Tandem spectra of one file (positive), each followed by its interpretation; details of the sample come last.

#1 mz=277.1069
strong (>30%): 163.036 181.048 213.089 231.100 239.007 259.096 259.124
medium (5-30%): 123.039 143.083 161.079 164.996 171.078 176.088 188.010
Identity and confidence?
The ion is C15H17O5+.

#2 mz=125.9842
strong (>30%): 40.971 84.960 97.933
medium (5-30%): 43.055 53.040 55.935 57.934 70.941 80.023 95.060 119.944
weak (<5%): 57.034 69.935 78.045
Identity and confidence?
Reads as inorganic or metal-containing ion. Confidence 0.80.

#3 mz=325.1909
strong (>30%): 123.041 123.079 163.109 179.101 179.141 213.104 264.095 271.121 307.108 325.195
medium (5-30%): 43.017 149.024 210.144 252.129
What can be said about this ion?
By mass alone: 43.017 C2H3O+.

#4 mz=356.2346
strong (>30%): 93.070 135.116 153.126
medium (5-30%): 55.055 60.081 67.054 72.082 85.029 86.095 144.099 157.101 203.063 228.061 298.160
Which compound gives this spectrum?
By mass alone: 157.101 C12H13+, 135.116 C10H15+, 93.070 C7H9+, 67.054 C5H7+, 60.081 C3H10N+.

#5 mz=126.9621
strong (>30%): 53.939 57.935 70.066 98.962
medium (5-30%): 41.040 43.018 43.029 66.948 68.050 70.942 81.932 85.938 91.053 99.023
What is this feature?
Reads as inorganic or metal-containing ion. Confidence 0.80.

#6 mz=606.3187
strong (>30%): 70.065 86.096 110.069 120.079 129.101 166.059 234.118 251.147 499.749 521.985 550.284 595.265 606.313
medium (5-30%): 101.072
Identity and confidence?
By mass alone: 86.096 C5H12N+, 70.065 C4H8N+. Often a marker: 86.096 (leucine or isoleucine immonium), 70.065 (proline immonium); isomers are possible.

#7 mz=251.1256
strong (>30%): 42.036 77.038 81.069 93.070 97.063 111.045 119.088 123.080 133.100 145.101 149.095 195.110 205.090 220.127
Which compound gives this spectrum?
Ion formula probably C14H19O4+. The call may need more than this one scan. Some main peaks are unassigned, so the spectrum may be mixed.

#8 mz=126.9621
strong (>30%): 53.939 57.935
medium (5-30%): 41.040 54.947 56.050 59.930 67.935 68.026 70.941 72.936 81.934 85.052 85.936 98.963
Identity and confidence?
Reads as inorganic or metal-containing ion. Confidence 0.80.

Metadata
Sample origin: Homo sapiens
Instrument: 6545 Q-TOF LC/MS
Data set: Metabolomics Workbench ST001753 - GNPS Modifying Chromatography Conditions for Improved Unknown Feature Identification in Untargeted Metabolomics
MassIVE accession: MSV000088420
